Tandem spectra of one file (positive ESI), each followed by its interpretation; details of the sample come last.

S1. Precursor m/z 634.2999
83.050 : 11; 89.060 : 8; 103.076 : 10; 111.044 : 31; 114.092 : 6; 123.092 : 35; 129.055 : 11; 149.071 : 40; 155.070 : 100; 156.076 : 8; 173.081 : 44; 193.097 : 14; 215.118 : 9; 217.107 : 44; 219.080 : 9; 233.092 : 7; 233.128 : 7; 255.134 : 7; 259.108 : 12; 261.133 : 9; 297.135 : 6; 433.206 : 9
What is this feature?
Best ion formula, uncertain: C37H40N5O5+. Confidence 0.56. It comes off at 4.8 min.
Annotated peaks: 297.135 C16H17N4O2+ | 261.133 C13H17N4O2+ | 259.108 C14H15N2O3+ | 255.134 C12H19N2O4+ | 233.128 C13H17N2O2+ | 233.092 C12H13N2O3+ | 219.080 C16H11O+ | 215.118 C13H15N2O+ | 193.097 C10H13N2O2+ | 149.071 C8H9N2O+ | 129.055 C6H9O3+ | 123.092 C7H11N2+ | 114.092 C6H12NO+ | 111.044 C6H7O2+ | 103.076 C5H11O2+ | 83.050 C5H7O+

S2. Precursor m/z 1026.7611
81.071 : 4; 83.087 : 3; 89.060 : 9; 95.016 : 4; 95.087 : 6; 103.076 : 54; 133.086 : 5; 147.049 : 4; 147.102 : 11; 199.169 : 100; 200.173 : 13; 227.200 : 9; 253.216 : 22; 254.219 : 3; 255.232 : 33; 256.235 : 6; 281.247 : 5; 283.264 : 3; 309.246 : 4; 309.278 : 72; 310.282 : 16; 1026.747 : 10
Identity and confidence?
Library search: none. No confident formula. Low-mass fragments fit 95.087 C7H11+, 89.060 C4H9O2+. It comes off at 10.0 min.

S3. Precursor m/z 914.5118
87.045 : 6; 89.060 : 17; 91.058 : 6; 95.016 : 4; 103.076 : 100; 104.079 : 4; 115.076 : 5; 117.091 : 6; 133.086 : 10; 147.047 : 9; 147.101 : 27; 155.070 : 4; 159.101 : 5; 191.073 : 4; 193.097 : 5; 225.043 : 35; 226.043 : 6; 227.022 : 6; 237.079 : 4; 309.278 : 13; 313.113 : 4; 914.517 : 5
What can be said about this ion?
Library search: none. No confident formula. Low-mass fragments fit 89.060 C4H9O2+, 87.045 C4H7O2+. Possible markers: 89.060 (polyethylene glycol unit). It comes off at 8.3 min.

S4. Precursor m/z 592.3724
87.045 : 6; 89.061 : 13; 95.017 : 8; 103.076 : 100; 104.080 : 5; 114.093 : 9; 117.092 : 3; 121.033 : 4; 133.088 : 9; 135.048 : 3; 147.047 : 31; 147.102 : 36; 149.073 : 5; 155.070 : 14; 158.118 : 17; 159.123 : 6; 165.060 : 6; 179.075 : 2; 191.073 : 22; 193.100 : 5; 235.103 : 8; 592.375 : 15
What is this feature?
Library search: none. No confident formula. Low-mass fragments fit 89.061 C4H9O2+, 87.045 C4H7O2+. It comes off at 3.0 min.

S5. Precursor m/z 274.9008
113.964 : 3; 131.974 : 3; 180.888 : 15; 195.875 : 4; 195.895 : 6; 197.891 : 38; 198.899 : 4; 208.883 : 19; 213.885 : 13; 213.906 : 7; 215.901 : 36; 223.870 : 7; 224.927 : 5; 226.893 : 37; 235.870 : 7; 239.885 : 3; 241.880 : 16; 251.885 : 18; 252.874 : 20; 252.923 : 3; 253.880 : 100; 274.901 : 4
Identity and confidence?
Likely inorganic or metal-containing ion. Confidence 0.80. It comes off at 11.3 min.

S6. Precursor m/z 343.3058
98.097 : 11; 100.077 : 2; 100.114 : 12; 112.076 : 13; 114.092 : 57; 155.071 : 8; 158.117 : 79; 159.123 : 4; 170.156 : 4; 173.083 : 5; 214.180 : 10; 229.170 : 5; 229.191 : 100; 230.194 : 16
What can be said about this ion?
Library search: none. Candidate ion formulas, none certain: C18H39N4O2+ (score 0.10, explains 86%). Low-mass fragments fit 100.114 C6H14N+, 98.097 C6H12N+. It comes off at 0.6 min.

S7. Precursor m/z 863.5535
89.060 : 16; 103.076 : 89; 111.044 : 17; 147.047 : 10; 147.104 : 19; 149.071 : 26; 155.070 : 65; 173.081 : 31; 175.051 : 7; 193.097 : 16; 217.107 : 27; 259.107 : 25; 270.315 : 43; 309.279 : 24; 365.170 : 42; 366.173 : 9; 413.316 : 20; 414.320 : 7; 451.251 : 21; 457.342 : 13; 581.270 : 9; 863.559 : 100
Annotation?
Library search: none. No confident formula. Low-mass fragments fit 89.060 C4H9O2+. Possible markers: 89.060 (polyethylene glycol unit). It comes off at 8.3 min.

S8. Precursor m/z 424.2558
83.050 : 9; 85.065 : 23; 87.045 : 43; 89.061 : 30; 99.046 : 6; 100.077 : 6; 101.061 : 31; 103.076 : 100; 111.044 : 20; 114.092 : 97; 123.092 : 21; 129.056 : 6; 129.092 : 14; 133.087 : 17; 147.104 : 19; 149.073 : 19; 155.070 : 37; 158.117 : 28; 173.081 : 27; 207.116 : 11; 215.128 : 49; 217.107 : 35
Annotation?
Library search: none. Candidate ion formulas, none certain: C19H38NO9+ (score 0.52, explains 92%). Under C19H38NO9+: peaks explained: 217.107 C10H17O5+, 215.128 C11H19O4+, 207.116 C16H15+, 158.117 C8H16NO2+, 147.104 C7H15O3+, 133.087 C6H13O3+, 129.092 C7H13O2+, 129.056 C6H9O3+, 111.044 C6H7O2+, 103.076 C5H11O2+, 101.061 C5H9O2+, 99.046 C5H7O2+, 89.061 C4H9O2+, 87.045 C4H7O2+, 85.065 C5H9O+, 83.050 C5H7O+. It comes off at 3.5 min.

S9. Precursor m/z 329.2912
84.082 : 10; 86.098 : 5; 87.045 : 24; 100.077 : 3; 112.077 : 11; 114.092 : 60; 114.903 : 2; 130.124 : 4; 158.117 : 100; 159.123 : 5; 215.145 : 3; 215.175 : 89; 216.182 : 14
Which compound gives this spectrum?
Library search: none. Candidate ion formulas, none certain: C17H37N4O2+ (score 0.38, explains 94%). Low-mass fragments fit 87.045 C4H7O2+, 86.098 C5H12N+, 84.082 C5H10N+. It comes off at 1.1 min.

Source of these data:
Source: Homo sapiens
MS platform: Q Exactive
Study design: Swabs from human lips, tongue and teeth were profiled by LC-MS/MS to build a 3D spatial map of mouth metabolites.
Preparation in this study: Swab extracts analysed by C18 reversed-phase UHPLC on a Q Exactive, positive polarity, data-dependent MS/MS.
Material: mouth swab
Method: C18 RP-UHPLC, Q Exactive, positive mode
Study: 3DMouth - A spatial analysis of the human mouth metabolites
